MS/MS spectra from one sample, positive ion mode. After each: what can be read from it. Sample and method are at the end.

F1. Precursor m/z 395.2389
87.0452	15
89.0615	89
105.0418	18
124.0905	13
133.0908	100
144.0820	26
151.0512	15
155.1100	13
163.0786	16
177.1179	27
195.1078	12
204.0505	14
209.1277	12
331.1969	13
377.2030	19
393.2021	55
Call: Fragments with one fitting formula: 89.0615 C4H9O2+, 87.0452 C4H7O2+. Possible markers: 89.0615 (polyethylene glycol unit). It comes off at 219 s.

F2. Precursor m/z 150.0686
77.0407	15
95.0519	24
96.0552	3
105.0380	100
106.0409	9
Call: Tentative formulas, best first: C4H12N3OS+ (63% of fragment height). It comes off at 222 s.

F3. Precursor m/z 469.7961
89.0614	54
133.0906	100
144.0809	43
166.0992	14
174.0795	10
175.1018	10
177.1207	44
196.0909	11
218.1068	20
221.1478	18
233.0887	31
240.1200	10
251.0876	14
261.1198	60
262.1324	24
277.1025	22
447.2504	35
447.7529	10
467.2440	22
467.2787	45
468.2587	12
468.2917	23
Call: Fragments with one fitting formula: 89.0614 C4H9O2+. Possible markers: 89.0614 (polyethylene glycol unit). It comes off at 229 s.

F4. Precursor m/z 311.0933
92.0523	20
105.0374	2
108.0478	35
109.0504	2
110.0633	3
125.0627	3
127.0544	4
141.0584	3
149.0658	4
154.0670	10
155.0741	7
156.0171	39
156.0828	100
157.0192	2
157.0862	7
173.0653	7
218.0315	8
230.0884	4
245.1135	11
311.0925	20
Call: No confident match or formula. It comes off at 232 s.

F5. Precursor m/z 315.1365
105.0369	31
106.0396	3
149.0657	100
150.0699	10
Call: Best ion formula, uncertain: C16H24ClO4+. Another ion of the same compound would help confirm this. Some main peaks are unassigned, so the spectrum may be mixed. It comes off at 249 s.

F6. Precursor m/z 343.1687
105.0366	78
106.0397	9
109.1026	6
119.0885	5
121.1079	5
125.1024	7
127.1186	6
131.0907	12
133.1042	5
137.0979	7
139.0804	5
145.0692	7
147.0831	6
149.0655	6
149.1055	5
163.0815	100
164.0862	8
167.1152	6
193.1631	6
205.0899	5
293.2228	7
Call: Fragments with one fitting formula: 137.0979 C9H13O+, 109.1026 C8H13+. It comes off at 258 s.

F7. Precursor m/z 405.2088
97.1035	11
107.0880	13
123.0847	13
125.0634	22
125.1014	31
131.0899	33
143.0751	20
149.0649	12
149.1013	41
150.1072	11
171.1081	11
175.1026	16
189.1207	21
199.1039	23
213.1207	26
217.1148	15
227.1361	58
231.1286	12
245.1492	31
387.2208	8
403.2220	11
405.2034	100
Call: No confident match or formula. It comes off at 263 s.

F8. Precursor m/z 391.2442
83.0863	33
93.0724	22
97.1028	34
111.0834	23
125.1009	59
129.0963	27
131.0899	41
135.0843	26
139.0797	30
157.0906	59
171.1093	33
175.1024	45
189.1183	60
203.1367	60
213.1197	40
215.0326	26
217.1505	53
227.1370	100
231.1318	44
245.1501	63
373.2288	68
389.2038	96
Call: Best ion formula, uncertain: C21H36NaO5+. Another ion of the same compound would help confirm this. Some main peaks are unassigned, so the spectrum may be mixed. It comes off at 266 s.

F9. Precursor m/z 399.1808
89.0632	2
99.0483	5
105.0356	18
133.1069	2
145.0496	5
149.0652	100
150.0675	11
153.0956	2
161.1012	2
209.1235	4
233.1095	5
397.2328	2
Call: Best ion formula, uncertain: C23H27O6+. A better scan would help confirm this. Some main peaks are unassigned, so the spectrum may be mixed. It comes off at 268 s.

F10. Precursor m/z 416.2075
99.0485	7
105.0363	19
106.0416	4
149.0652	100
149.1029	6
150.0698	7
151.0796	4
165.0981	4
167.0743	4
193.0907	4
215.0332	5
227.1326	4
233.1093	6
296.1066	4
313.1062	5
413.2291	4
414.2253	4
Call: Best ion formula, uncertain: C23H30NO6+. Another ion of the same compound would help confirm this. Some main peaks are unassigned, so the spectrum may be mixed. It comes off at 270 s.

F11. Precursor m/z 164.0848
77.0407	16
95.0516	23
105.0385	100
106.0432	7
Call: Tentative formulas, best first: C5H14N3OS+ (79% of fragment height). It comes off at 271 s.

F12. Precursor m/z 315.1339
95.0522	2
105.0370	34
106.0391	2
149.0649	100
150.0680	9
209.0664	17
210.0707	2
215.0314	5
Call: Best ion formula, uncertain: C17H19N2O4+. A better scan would help confirm this. Some main peaks are unassigned, so the spectrum may be mixed. It comes off at 275 s.

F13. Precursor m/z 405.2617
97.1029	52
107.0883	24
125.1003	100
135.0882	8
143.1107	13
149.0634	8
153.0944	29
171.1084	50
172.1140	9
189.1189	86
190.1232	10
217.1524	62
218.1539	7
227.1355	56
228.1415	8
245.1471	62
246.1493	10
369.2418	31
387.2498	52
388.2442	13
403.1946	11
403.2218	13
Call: Losses from the precursor: H2O to 387.2498, 2 H2O to 369.2418. Best ion formula, uncertain: C24H37O5+. A better scan would help confirm this. Some main peaks are unassigned, so the spectrum may be mixed. It comes off at 282 s.

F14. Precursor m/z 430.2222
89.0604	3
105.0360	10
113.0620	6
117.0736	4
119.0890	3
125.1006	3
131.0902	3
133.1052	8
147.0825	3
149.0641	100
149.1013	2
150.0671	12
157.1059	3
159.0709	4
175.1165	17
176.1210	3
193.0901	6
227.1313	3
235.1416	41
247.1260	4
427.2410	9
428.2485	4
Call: Tentative formulas, best first: C21H36NO6S+ (85% of fragment height). It comes off at 286 s.

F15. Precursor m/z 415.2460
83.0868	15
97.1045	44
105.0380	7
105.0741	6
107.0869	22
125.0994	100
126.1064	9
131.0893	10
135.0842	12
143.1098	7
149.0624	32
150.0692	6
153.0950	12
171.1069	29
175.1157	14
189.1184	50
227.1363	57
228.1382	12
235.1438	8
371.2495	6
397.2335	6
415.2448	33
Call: Best ion formula, uncertain: C23H36NaO5+. Another ion of the same compound would help confirm this. Some main peaks are unassigned, so the spectrum may be mixed. It comes off at 292 s.

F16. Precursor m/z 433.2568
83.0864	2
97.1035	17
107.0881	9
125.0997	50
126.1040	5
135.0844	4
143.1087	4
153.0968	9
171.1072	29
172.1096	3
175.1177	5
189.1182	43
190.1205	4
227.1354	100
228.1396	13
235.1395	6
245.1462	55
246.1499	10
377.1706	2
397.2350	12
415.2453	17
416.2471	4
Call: Losses from the precursor: H2O to 415.2453, 2 H2O to 397.2350. It comes off at 293 s.

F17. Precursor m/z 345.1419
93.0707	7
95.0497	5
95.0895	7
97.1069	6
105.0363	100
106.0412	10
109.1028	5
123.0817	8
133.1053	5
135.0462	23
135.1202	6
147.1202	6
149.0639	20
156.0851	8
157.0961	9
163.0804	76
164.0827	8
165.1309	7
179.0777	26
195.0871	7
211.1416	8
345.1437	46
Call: Fragments with one fitting formula: 109.1028 C8H13+, 93.0707 C7H9+. It comes off at 298 s.

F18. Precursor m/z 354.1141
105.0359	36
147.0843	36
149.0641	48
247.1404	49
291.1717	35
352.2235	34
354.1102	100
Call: Likely metal adduct ion. A better scan would help confirm this. It comes off at 309 s.

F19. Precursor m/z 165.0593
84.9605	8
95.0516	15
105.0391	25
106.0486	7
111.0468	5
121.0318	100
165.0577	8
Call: Losses from the precursor: C2H4O2 to 105.0391. It comes off at 310 s.

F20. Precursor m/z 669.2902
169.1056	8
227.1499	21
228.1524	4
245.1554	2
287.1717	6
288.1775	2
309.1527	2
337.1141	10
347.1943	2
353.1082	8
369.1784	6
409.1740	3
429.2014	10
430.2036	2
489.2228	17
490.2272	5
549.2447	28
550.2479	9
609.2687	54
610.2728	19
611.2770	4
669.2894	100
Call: Losses from the precursor: C2H4O2 to 609.2687, C6H12O6 to 489.2228. It comes off at 318 s.

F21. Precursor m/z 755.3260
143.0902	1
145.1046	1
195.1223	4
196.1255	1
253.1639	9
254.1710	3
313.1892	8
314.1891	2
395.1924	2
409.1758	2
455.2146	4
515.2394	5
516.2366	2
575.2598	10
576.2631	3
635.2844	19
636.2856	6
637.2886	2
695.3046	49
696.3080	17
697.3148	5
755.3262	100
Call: Losses from the precursor: C2H4O2 to 695.3046, C6H12O6 to 575.2598. It comes off at 328 s.

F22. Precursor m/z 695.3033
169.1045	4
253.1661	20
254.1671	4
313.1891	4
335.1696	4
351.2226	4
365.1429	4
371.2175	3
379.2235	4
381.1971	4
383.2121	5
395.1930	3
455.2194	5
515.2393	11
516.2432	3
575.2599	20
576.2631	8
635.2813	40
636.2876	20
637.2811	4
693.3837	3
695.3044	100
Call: Losses from the precursor: C2H4O2 to 635.2813, C6H12O6 to 515.2393. It comes off at 328 s.

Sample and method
Species: Homo sapiens
Mass spectrometer: maXis
Preparation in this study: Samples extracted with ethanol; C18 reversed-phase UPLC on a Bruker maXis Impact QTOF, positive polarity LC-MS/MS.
Sample metadata: method: C18 RP-UPLC maXis Impact positive mode; material: skin swab; clinical group: healthy late preterm infant
Accession: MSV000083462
